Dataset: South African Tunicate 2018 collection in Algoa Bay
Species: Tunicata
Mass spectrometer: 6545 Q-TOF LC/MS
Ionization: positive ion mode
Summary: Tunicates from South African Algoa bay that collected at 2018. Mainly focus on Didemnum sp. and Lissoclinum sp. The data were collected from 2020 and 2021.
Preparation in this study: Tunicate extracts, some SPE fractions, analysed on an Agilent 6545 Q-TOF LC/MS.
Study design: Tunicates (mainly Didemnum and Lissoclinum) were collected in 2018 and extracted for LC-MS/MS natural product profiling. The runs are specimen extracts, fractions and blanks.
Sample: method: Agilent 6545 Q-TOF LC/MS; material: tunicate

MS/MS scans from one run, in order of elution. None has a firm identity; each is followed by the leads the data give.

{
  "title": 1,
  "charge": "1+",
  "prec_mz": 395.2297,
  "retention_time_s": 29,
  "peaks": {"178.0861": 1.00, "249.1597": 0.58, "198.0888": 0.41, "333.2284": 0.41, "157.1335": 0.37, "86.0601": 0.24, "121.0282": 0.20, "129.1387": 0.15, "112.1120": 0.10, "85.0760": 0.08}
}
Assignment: Tentative composition C19H31N4O5+.
Peak formulas, by exact mass: 333.2284 C18H29N4O2+ loss of CH2O3; 249.1597 C14H21N2O2+; 178.0861 C10H12NO2+; 157.1335 C8H17N2O+; 129.1387 C7H17N2+; 121.0282 C7H5O2+; 112.1120 C7H14N+; 86.0601 C4H8NO+; 85.0760 C4H9N2+

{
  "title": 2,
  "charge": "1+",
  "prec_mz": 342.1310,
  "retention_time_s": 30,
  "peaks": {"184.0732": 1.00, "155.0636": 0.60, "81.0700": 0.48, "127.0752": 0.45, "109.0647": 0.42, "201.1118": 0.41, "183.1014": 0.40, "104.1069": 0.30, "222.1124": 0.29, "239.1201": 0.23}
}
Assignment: Tentative composition C12H25NO8P+. Class: Glycerophospholipids.
Peak formulas, by exact mass: 201.1118 C10H17O4+; 183.1014 C10H15O3+; 127.0752 C7H11O2+; 109.0647 C7H9O+; 104.1069 C5H14NO+; 81.0700 C6H9+

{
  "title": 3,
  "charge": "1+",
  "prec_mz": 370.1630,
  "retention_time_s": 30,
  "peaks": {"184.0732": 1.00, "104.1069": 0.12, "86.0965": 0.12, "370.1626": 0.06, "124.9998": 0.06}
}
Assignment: A weak lead: LPC 6:1;O, C14H28NO8P, [M+H]+.
Peak formulas, by exact mass: 370.1626 C14H29NO8P+ (precursor); 124.9998 C2H6O4P+; 104.1069 C5H14NO+; 86.0965 C5H12N+

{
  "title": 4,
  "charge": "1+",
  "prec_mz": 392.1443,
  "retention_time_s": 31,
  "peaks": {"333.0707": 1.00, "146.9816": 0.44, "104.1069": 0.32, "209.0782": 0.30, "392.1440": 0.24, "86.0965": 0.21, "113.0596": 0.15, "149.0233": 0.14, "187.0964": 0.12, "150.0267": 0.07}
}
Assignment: A weak lead: LPC 6:1;O, C14H28NO8P, [M+Na]+.
Peak formulas, by exact mass: 392.1440 C14H28NNaO8P+ (precursor); 333.0707 C11H19NaO8P+ loss of C3H9N; 209.0782 C9H14NaO4+; 187.0964 C9H15O4+; 149.0233 C8H5O3+; 146.9816 C2H5NaO4P+; 113.0596 C6H9O2+; 104.1069 C5H14NO+; 86.0965 C5H12N+

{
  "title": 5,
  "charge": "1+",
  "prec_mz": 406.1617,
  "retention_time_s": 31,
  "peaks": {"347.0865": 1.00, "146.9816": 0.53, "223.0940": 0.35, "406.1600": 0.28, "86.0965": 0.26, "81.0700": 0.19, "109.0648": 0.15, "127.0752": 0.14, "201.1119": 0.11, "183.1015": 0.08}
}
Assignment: A weak lead: LPC 7:1;O, C15H30NO8P, [M+Na]+.
Peak formulas, by exact mass: 406.1600 C15H30NNaO8P+ (precursor); 347.0865 C12H21NaO8P+ loss of C3H9N; 223.0940 C10H16NaO4+; 201.1119 C10H17O4+; 183.1015 C10H15O3+; 146.9816 C2H5NaO4P+; 127.0752 C7H11O2+; 109.0648 C7H9O+; 86.0965 C5H12N+; 81.0700 C6H9+

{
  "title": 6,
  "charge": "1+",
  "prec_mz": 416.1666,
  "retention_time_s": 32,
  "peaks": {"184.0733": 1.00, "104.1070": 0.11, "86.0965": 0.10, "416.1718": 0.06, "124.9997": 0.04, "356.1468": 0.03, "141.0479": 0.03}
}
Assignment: Low-mass fragments fit 104.1070 C5H14NO+, 86.0965 C5H12N+.

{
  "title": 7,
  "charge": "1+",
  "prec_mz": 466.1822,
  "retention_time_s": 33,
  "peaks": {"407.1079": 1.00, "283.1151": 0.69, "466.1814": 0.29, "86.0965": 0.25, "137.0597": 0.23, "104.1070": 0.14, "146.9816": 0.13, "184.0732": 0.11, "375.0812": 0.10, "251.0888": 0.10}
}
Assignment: A weak lead: LPC 9:1;O3, C17H34NO10P, [M+Na]+.
Peak formulas, by exact mass: 466.1814 C17H34NNaO10P+ (precursor); 407.1079 C14H25NaO10P+ loss of C3H9N; 283.1151 C12H20NaO6+; 146.9816 C2H5NaO4P+; 137.0597 C8H9O2+; 104.1070 C5H14NO+; 86.0965 C5H12N+

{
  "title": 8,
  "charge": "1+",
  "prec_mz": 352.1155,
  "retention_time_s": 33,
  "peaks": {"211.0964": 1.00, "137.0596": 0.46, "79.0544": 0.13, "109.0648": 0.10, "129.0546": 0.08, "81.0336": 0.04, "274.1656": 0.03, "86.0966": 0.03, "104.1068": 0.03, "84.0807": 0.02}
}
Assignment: Neutral losses: C2H8NO4P to 211.0964. Low-mass fragments fit 79.0544 C6H7+. Formula candidates: C20H18NO5+, score 0.10.
